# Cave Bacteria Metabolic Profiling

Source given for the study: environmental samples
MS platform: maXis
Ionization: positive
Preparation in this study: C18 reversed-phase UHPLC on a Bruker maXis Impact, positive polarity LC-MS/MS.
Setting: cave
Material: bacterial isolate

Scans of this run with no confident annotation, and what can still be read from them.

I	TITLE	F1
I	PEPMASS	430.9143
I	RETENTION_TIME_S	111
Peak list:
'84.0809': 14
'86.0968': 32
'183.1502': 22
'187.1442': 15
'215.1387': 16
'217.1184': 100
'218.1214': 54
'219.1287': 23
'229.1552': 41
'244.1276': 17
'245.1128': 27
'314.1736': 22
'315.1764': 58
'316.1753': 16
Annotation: Low-mass fragments fit 86.0968 C5H12N+, 84.0809 C5H10N+.

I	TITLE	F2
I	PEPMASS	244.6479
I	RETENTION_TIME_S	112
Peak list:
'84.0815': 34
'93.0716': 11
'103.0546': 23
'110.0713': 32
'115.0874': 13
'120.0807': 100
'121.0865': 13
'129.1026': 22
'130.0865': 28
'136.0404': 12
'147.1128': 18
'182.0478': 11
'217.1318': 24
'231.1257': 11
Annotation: Unassigned.

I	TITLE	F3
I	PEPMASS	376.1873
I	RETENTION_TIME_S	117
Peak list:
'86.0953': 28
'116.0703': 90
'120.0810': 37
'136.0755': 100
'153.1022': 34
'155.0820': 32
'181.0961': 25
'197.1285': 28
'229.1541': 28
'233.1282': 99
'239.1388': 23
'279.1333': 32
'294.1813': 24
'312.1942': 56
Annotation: Tentatively Pro-Tyr-Pro, O=C(NC(Cc1ccc(O)cc1)C(=O)N1CCCC1C(=O)O)C1CCCN1 or a related isomer (C19H25N3O5, [M+H]+). This scan alone may not settle the call. (p = 0.56).
Peaks: 86.0953 C5H12N+ | 116.0703 C5H10NO2+ | 120.0810 C8H10N+ | 136.0755 C8H10NO+ | 153.1022 C8H13N2O+ | 155.0820 C7H11N2O2+ | 181.0961 C9H13N2O2+ | 197.1285 C10H17N2O2+ | 229.1541 C11H21N2O3+ | 233.1282 C13H17N2O2+ | 239.1388 C12H19N2O3+ | 279.1333 C14H19N2O4+ | 294.1813 C15H24N3O3+
Candidates for C19H25N3O5 [M+H]+, with the chance of each: Pro-Tyr-Pro, O=C(NC(Cc1ccc(O)cc1)C(=O)N1CCCC1C(=O)O)C1CCCN1 (0.56) | Tyr-Pro-Pro, NC(Cc1ccc(O)cc1)C(=O)N1CCCC1C(=O)N1CCCC1C(=O)O (0.07) | something else (0.37)

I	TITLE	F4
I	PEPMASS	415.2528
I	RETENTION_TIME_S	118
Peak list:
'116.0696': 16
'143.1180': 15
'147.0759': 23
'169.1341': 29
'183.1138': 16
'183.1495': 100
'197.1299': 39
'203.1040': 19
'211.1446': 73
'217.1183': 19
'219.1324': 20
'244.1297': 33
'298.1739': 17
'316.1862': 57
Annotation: C19H35N4O6+; most likely C19H34N4O6 as [M+H]+. No structure assigned. Class: Polypeptides. (p = 0.88).
Peaks: 116.0696 C5H10NO2+ | 143.1180 C7H15N2O+ | 147.0759 C5H11N2O3+ | 169.1341 C9H17N2O+ | 183.1138 C9H15N2O2+ | 183.1495 C10H19N2O+ | 197.1299 C10H17N2O2+ | 203.1040 C8H15N2O4+ | 211.1446 C11H19N2O2+ | 217.1183 C9H17N2O4+ | 219.1324 C9H19N2O4+ | 244.1297 C10H18N3O4+ | 298.1739 C14H24N3O4+ | 316.1862 C14H26N3O5+

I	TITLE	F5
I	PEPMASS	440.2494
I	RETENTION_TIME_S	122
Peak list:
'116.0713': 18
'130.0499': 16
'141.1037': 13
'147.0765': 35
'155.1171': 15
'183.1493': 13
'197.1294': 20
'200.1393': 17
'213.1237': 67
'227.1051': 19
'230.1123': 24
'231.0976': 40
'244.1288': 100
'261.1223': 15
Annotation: C20H34N5O6+; most likely C20H33N5O6 as [M+H]+. No structure assigned. This scan alone may not settle the call. (p = 0.91).
Peaks: 116.0713 C5H10NO2+ | 130.0499 C5H8NO3+ | 141.1037 C7H13N2O+ | 147.0765 C5H11N2O3+ | 155.1171 C8H15N2O+ | 183.1493 C10H19N2O+ | 197.1294 C10H17N2O2+ | 200.1393 C9H18N3O2+ | 213.1237 C10H17N2O3+ | 231.0976 C9H15N2O5+ | 244.1288 C10H18N3O4+

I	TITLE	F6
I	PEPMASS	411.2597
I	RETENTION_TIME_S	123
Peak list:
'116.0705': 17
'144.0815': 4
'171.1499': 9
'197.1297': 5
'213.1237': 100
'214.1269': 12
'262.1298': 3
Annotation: Likely CC(C)C(N)C(=O)NC(C(=O)N1CCCC1C(=O)N1CCCC1C(=O)O)C(C)C or a close isomer (C20H34N4O5, [M+H]+). (p = 0.76).
Peaks: 116.0705 C5H10NO2+ | 144.0815 C10H10N+ | 171.1499 C9H19N2O+ | 197.1297 C10H17N2O2+ | 213.1237 C10H17N2O3+
Candidates for C20H34N4O5 [M+H]+, with the chance of each: CC(C)C(N)C(=O)NC(C(=O)N1CCCC1C(=O)N1CCCC1C(=O)O)C(C)C (0.76) | something else (0.24)

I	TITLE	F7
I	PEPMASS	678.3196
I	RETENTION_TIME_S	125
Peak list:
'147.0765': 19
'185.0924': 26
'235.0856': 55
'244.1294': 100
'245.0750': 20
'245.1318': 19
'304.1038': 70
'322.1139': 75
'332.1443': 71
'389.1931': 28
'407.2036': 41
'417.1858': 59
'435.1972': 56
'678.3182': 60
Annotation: Ion formula probably C29H44N9O10+. (p = 0.51).
Peaks: 147.0765 C5H11N2O3+ | 185.0924 C8H13N2O3+ | 678.3182 C29H44N9O10+ precursor

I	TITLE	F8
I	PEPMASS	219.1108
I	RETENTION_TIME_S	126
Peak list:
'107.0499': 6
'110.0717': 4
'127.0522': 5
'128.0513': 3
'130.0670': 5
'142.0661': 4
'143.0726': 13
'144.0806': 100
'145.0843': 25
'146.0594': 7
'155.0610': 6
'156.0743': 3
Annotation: C12H15N2O2+; most likely C12H14N2O2 as [M+H]+. No structure assigned. This scan alone may not settle the call. (p = 0.75).
Peaks: 107.0499 C7H7O+ | 130.0670 C9H8N+ | 144.0806 C10H10N+ | 146.0594 C9H8NO+ | 155.0610 C10H7N2+

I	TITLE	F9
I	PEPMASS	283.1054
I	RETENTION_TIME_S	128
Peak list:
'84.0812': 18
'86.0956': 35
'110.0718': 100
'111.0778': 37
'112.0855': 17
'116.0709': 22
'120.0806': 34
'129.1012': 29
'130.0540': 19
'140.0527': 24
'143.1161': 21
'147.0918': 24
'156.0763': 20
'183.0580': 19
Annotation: Likely cyclo(tyrosyl-prolyl), O=C1NC(Cc2ccc(O)cc2)C(=O)N2CCCC12 or a close isomer (C14H16N2O3, [M+Na]+). Class: Carboxylic acids and derivatives. Another ion of the same compound would help confirm this. (p = 0.77).
Peaks: 84.0812 C5H10N+ | 86.0956 C5H12N+ | 116.0709 C5H10NO2+ | 120.0806 C8H10N+ | 129.1012 C6H13N2O+ | 147.0918 C9H11N2+

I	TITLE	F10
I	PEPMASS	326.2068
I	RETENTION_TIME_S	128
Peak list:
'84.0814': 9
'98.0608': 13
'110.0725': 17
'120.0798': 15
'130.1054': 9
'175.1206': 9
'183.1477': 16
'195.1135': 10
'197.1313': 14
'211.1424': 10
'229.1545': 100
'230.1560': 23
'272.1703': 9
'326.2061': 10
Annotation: C16H28N3O4+; most likely C16H27N3O4 as [M+H]+. No structure assigned. This scan alone may not settle the call. (p = 0.77).
Peaks: 84.0814 C5H10N+ | 98.0608 C5H8NO+ | 120.0798 C8H10N+ | 183.1477 C10H19N2O+ | 195.1135 C10H15N2O2+ | 197.1313 C15H17+ | 211.1424 C11H19N2O2+ | 229.1545 C11H21N2O3+
Candidates for C16H27N3O4 [M+H]+, with the chance of each: Pro-Pro-Ile, CCC(C)C(NC(=O)C1CCCN1C(=O)C1CCCN1)C(=O)O (0.13) | CC(C)C(NC(=O)C1CCN(C(=O)C2CCCN2)CC1)C(=O)O (0.05) | something else (0.82)

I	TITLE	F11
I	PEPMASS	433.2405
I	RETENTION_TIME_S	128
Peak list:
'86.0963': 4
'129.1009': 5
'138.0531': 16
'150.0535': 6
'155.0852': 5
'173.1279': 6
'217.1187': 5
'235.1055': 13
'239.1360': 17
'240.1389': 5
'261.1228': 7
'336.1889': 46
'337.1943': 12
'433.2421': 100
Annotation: Tentatively CC(C)C(N)C(=O)NC(C(=O)N1CCCC1C(=O)N1CCCC1C(=O)O)C(C)C or a related isomer (C20H34N4O5, [M+Na]+). Class: Polypeptides. (p = 0.51).
Peaks: 86.0963 C5H12N+ | 129.1009 C6H13N2O+ | 138.0531 C5H9NNaO2+ | 155.0852 C12H11+ | 173.1279 C8H17N2O2+ | 433.2421 C20H34N4NaO5+ precursor
Candidates for C20H34N4O5 [M+Na]+, with the chance of each: CC(C)C(N)C(=O)NC(C(=O)N1CCCC1C(=O)N1CCCC1C(=O)O)C(C)C (0.42) | something else (0.58)

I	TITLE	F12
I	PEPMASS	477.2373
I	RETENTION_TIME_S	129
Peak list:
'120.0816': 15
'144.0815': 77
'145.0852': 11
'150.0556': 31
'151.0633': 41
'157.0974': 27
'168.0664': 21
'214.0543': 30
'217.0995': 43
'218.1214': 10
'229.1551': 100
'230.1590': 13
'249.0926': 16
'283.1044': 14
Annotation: C20H37N4O7S+; most likely C20H36N4O7S as [M+H]+. No structure assigned. Class: Polypeptides. This scan alone may not settle the call. (p = 0.86).
Peaks: 120.0816 C8H10N+ | 144.0815 C10H10N+ | 150.0556 C8H8NO2+ | 157.0974 C7H13N2O2+ | 168.0664 C8H10NO3+ | 214.0543 C9H12NO3S+ | 218.1214 C10H20NO2S+ | 229.1551 C11H21N2O3+
Candidates for C20H36N4O7S [M+H]+, with the chance of each: CCC(C)C(NC(=O)C1CCCN1C(=O)C(CCS(C)=O)NC(=O)C(N)C(C)O)C(=O)O (in silico) (0.07) | CC(C)CC(NC(=O)C1CCCN1C(=O)C(CCS(C)=O)NC(=O)C(N)C(C)O)C(=O)O (in silico) (0.03) | something else (0.90)

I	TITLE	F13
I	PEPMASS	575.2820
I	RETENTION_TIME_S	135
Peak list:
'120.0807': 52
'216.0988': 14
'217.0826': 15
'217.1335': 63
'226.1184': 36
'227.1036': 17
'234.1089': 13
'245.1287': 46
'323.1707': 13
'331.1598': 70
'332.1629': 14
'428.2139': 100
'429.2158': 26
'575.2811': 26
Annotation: Likely NC(=O)CCC(NC(=O)C1CCCN1C(=O)C1CCCN1C(=O)C(N)Cc1ccccc1)C(=O)NC(CO)C(=O)O or a close isomer (C27H38N6O8, [M+H]+). Class: Polypeptides. (p = 0.76).
Peaks: 120.0807 C8H10N+ | 216.0988 C8H14N3O4+ | 217.1335 C13H17N2O+ | 226.1184 C10H16N3O3+ | 234.1089 C8H16N3O5+ | 245.1287 C14H17N2O2+ | 575.2811 C27H39N6O8+ precursor
Candidates for C27H38N6O8 [M+H]+, with the chance of each: NC(=O)CCC(NC(=O)C1CCCN1C(=O)C1CCCN1C(=O)C(N)Cc1ccccc1)C(=O)NC(CO)C(=O)O (0.76) | something else (0.24)

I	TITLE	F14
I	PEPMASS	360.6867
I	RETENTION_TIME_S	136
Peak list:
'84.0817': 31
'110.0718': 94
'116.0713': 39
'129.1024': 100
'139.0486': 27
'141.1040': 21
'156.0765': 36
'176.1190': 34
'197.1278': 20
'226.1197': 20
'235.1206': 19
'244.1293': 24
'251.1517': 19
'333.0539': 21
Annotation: Low-mass fragments fit 141.1040 C7H13N2O+, 116.0713 C5H10NO2+, 84.0817 C5H10N+.

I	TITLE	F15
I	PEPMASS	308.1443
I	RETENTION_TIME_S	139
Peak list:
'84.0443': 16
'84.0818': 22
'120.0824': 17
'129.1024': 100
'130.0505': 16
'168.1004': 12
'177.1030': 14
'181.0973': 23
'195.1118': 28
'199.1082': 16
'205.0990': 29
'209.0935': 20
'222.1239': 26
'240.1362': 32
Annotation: Low-mass fragments fit 84.0818 C5H10N+. Tentative formulas, best first: C11H22N3O7+, score 0.18.

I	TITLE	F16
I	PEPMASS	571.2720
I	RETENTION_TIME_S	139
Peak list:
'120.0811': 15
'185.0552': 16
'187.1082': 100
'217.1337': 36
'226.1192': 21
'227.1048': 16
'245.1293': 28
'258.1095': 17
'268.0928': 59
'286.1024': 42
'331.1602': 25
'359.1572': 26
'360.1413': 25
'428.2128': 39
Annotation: C24H39N6O10+; most likely C24H38N6O10 as [M+H]+. No structure assigned. This scan alone may not settle the call. (p = 0.70).
Peaks: 120.0811 C8H10N+ | 187.1082 C8H15N2O3+ | 217.1337 C13H17N2O+ | 226.1192 C10H16N3O3+ | 245.1293 C14H17N2O2+ | 258.1095 C10H16N3O5+ | 268.0928 C11H14N3O5+ | 428.2128 C18H30N5O7+

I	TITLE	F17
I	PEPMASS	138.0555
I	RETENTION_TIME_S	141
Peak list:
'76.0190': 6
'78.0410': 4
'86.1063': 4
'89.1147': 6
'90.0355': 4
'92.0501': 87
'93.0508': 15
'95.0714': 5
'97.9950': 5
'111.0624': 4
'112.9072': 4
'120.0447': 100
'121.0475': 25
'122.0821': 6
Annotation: Losses from the precursor: H2O to 120.0447, CH2O2 to 92.0501. Tentative formulas, best first: C7H8NO2+, score 0.93. The first would be C7H7NO2 as [M+H]+. Under C7H8NO2+: fragment formulas: 120.0447 C7H6NO+, 92.0501 C6H6N+, 90.0355 C6H4N+. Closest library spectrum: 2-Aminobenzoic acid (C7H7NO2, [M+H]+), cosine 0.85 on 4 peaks; too weak to name it.

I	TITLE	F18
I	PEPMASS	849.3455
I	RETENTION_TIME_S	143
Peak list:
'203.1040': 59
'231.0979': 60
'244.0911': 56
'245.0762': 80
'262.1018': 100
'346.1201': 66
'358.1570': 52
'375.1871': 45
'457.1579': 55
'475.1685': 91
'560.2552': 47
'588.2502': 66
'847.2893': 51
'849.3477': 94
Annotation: Ion formula probably C33H53N8O18+. (p = 0.67)

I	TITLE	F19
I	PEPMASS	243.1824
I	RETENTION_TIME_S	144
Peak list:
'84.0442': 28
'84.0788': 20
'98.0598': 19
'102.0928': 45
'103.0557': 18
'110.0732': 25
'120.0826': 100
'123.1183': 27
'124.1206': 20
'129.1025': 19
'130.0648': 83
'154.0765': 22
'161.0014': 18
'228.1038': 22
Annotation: Low-mass fragments fit 123.1183 C9H15+.

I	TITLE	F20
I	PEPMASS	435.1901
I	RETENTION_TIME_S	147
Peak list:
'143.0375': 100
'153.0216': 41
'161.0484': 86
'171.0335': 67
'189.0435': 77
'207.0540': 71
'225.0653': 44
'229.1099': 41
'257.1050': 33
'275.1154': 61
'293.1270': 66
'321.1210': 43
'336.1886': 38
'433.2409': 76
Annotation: Unknown.

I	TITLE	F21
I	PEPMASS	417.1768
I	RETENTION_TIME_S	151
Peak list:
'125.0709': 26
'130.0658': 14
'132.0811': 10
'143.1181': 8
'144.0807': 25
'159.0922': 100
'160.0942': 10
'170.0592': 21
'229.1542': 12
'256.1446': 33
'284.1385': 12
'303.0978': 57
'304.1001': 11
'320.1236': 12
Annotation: Likely O=C(O)CC(NC(=O)C(Cc1c[nH]c2ccccc12)NC(=O)C1CCCN1)C(=O)O or a close isomer (C20H24N4O6, [M+H]+). (p = 0.74).
Peaks: 125.0709 C6H9N2O+ | 130.0658 C9H8N+ | 132.0811 C9H10N+ | 143.1181 C7H15N2O+ | 144.0807 C10H10N+ | 159.0922 C10H11N2+ | 170.0592 C11H8NO+ | 256.1446 C15H18N3O+ | 284.1385 C16H18N3O2+ | 303.0978 C15H15N2O5+ | 320.1236 C15H18N3O5+
Candidates for C20H24N4O6 [M+H]+, with the chance of each: O=C(O)CC(NC(=O)C(Cc1c[nH]c2ccccc12)NC(=O)C1CCCN1)C(=O)O (0.74) | something else (0.26)

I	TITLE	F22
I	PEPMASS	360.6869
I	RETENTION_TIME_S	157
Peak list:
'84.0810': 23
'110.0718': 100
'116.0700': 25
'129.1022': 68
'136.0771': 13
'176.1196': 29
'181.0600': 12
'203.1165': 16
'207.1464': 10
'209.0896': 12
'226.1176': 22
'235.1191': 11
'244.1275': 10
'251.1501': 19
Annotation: Low-mass fragments fit 116.0700 C5H10NO2+, 84.0810 C5H10N+.

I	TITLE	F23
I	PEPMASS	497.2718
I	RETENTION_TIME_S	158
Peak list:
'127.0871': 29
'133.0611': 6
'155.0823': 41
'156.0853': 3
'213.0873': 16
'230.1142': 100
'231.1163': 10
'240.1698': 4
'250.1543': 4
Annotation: Tentatively CCC(C)C(NC(=O)C1CCCN1C(=O)CN)C(=O)N1CCCC1C(=O)NC(CC(N)=O)C(=O)O or a related isomer (C22H36N6O7, [M+H]+). (p = 0.52).
Peaks: 127.0871 C6H11N2O+ | 133.0611 C4H9N2O3+ | 155.0823 C7H11N2O2+ | 230.1142 C9H16N3O4+ | 250.1543 C13H20N3O2+
Candidates for C22H36N6O7 [M+H]+, with the chance of each: CCC(C)C(NC(=O)C1CCCN1C(=O)CN)C(=O)N1CCCC1C(=O)NC(CC(N)=O)C(=O)O (0.30) | CC(C)CC(NC(=O)C1CCCN1C(=O)CN)C(=O)N1CCCC1C(=O)NC(CC(N)=O)C(=O)O (in silico) (0.10) | something else (0.60)

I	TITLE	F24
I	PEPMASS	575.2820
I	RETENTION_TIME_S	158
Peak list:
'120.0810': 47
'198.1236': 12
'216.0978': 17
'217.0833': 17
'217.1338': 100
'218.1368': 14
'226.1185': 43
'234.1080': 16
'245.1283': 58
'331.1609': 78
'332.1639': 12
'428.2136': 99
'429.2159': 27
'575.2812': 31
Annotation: Likely NC(=O)CCC(NC(=O)C1CCCN1C(=O)C1CCCN1C(=O)C(N)Cc1ccccc1)C(=O)NC(CO)C(=O)O or a close isomer (C27H38N6O8, [M+H]+). (p = 0.76).
Peaks: 120.0810 C8H10N+ | 198.1236 C9H16N3O2+ | 216.0978 C8H14N3O4+ | 217.1338 C13H17N2O+ | 226.1185 C10H16N3O3+ | 234.1080 C8H16N3O5+ | 245.1283 C14H17N2O2+ | 575.2812 C27H39N6O8+ precursor
Candidates for C27H38N6O8 [M+H]+, with the chance of each: NC(=O)CCC(NC(=O)C1CCCN1C(=O)C1CCCN1C(=O)C(N)Cc1ccccc1)C(=O)NC(CO)C(=O)O (0.76) | something else (0.24)

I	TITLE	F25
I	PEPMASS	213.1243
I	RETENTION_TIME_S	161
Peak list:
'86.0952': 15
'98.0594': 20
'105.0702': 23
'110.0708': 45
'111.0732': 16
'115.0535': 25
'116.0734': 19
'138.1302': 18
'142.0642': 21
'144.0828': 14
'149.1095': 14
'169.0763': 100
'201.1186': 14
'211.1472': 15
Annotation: Losses from the precursor: CH2O2 + H2O to 149.1095. Low-mass fragments fit 86.0952 C5H12N+.

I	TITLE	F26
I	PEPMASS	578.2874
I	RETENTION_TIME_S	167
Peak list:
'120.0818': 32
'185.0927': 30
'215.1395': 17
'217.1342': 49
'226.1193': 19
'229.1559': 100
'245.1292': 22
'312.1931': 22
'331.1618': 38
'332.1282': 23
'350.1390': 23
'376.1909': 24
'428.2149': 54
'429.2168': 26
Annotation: Ion formula probably C24H44N5O9S+. (p = 0.73).
Peaks: 120.0818 C8H10N+ | 185.0927 C8H13N2O3+ | 215.1395 C10H19N2O3+ | 217.1342 C13H17N2O+ | 226.1193 C10H16N3O3+ | 229.1559 C11H21N2O3+ | 332.1282 C13H22N3O5S+ | 350.1390 C13H24N3O6S+

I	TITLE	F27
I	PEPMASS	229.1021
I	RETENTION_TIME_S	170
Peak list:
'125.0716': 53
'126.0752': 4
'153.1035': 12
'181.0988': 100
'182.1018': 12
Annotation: Tentatively cyclo(methionylpropyl), CSCCC1NC(=O)C2CCCN2C1=O or a related isomer (C10H16N2O2S, [M+H]+). (p = 0.60).
Peaks: 125.0716 C6H9N2O+ | 153.1035 C8H13N2O+ | 181.0988 C9H13N2O2+
Candidates for C10H16N2O2S [M+H]+, with the chance of each: cyclo(methionylpropyl), CSCCC1NC(=O)C2CCCN2C1=O (0.60) | something else (0.40)

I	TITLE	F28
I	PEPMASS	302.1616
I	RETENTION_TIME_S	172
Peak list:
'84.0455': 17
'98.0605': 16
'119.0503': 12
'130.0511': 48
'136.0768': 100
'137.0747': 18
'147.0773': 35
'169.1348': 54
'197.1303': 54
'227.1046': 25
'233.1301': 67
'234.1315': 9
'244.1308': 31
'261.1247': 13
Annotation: Low-mass fragments fit 84.0455 C4H6NO+.

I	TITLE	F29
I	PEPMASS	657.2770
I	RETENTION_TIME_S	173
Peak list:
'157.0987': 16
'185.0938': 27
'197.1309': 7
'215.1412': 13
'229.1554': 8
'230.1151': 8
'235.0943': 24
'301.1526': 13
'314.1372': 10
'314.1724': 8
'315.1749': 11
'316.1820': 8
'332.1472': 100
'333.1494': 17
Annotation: C27H41N6O13+; most likely C27H40N6O13 as [M+H]+. No structure assigned. This scan alone may not settle the call. (p = 0.80).
Peaks: 157.0987 C7H13N2O2+ | 185.0938 C8H13N2O3+ | 229.1554 C11H21N2O3+
Candidates for C27H40N6O13 [M+H]+, with the chance of each: CC(C)C(NC(=O)C(CC(=O)O)NC(=O)C1CCC(=O)N1)C(=O)N1CCCC1C(=O)NC(CO)C(=O)NC(CCC(=O)O)C(=O)O (in silico) (0.10) | something else (0.90)
